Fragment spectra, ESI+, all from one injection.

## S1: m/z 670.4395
422.2626 100
266.2134 55
440.2785 46 C24H40O7+•
325.2496 42 C18H33N2O3+
423.2599 41
404.2560 36 C24H36O5+•
238.2157 36 C15H28NO+
511.3383 29 C27H47N2O7+
353.2382 26 C14H33N4O6+
394.2690 23 C21H36N3O4+
284.2295 23
653.2699 22
256.2249 22
493.3399 21
405.2580 21 C19H37N2O7+
534.1870 19
439.2968 17
256.1273 17
Result: Ion formula probably C33H60N5O9+. This scan alone may not settle the call. Estimated probability 0.70. Retention 422 s.
Chance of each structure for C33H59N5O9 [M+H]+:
Stephensiolide I, CCCCCCCCCCCC(=O)NC1C(=O)NC(CO)C(=O)NC(CO)C(=O)NC(C(C)C)C(=O)NC(C(C)CC)C(=O)OC1C: 24%
not listed: 76%

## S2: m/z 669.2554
651.2404 100
565.2472 62 C35H35NO6+•
652.2529 59 C36H36N4O8+•
582.2484 54 C35H36NO7+ (CHN3O2 lost)
669.2552 49 C36H37N4O9+ (precursor)
609.2364 42 C34H33N4O7+ (C2H4O2 lost)
566.2490 38
610.2277 31 C35H34N2O8+•
623.2486 26 C35H35N4O7+ (CH2O2 lost)
591.2133 26 C35H31N2O7+ (CH6N2O2 lost)
184.0744 26 C10H8N4+•
653.2965 25
583.2600 25
538.2615 20
534.2180 19
593.2727 19
533.2157 18
377.2054 16 C20H29N2O5+
Result: Ion formula probably C36H37N4O9+. Estimated probability 0.58. Retention 429 s.

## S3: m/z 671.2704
593.2394 100 C34H33N4O6+ (C2H6O3 lost)
582.2472 73 C35H36NO7+ (CH3N3O2 lost)
653.2568 70 C36H37N4O8+ (H2O lost)
595.2069 63 C34H31N2O8+ (C2H8N2O lost)
594.2480 52
621.2377 47
671.2608 47
669.2488 44
596.2188 32
654.2501 30
533.2181 28
669.4548 27
580.2224 24 C34H32N2O7+•
554.2422 24 C33H34N2O6+•
584.2526 24
496.2165 23
583.2604 23
353.1718 20 C17H25N2O6+
Result: Likely formula C36H38N4O9 ([M+H]+, ion C36H39N4O9+). Estimated probability 0.80. Retention 419 s.

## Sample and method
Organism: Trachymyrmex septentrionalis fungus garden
Acquired on: maXis
Sample metadata: material: fungus garden; extract: dichloromethane/methanol; method: C18 reversed phase, ESI, maXis Q-TOF
Data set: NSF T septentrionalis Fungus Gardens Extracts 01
